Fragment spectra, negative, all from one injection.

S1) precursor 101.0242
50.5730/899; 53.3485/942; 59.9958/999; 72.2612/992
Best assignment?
Ion formula C4H5O3-; adduct and structure open. This scan alone may not settle the call. Some main peaks are unassigned, so the spectrum may be mixed. The spectrum may be mixed. It comes off at 14.0 min. Collision energy 35.

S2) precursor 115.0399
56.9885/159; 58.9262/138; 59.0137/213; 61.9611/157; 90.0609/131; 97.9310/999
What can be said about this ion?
Ion formula C5H7O3-; adduct and structure open. This scan alone may not settle the call. Some main peaks are unassigned, so the spectrum may be mixed. The spectrum may be mixed. It comes off at 14.0 min. Collision energy 35.

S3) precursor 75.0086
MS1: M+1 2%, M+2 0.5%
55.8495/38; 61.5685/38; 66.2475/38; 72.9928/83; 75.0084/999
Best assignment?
Ion formula C2H3O3-; adduct and structure open. This scan alone may not settle the call. It comes off at 14.0 min. Collision energy 35.

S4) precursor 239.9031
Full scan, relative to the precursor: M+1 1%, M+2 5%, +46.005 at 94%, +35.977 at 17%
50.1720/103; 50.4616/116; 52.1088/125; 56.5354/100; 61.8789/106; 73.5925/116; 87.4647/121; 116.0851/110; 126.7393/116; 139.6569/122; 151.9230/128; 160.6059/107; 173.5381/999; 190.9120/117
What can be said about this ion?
Reads as inorganic or metal-containing ion. This scan alone may not settle the call. It comes off at 14.0 min. Collision energy 35.

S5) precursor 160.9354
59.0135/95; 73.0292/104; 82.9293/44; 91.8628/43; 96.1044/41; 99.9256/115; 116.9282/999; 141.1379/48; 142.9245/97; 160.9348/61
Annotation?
Reads as inorganic or metal-containing ion. The spectrum may be mixed. It comes off at 14.0 min. Collision energy 35.

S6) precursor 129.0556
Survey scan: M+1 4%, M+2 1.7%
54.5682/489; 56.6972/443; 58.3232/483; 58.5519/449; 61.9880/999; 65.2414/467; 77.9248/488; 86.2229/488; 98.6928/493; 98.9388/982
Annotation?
Ion formula probably C6H9O3-. This scan alone may not settle the call. Some main peaks are unassigned, so the spectrum may be mixed. It comes off at 14.0 min. Collision energy 35.

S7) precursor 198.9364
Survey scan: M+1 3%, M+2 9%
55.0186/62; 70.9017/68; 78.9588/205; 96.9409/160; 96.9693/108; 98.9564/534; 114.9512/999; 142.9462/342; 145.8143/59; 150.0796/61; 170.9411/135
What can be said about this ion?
Reads as inorganic or metal-containing ion. It comes off at 14.0 min. Collision energy 35.

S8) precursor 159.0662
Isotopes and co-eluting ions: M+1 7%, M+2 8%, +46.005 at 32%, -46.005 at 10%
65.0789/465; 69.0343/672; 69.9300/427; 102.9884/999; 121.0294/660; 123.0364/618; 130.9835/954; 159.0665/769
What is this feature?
Ion formula C7H11O4-; adduct and structure open. This scan alone may not settle the call. Some main peaks are unassigned, so the spectrum may be mixed. It comes off at 14.0 min. Collision energy 35.

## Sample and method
Organism or sample type: Homo sapiens
Instrument: Thermo Fusion Tribrid Orbitrap
Preparation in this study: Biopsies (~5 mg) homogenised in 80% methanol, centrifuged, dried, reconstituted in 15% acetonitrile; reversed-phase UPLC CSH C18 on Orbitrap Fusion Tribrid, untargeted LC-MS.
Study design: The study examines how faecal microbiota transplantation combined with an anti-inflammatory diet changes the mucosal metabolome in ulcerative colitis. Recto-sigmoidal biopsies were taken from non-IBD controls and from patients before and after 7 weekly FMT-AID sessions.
Sample: material: colon biopsy; clinical group: non-IBD control; treatment: none (non-IBD control); factor: Control
Study: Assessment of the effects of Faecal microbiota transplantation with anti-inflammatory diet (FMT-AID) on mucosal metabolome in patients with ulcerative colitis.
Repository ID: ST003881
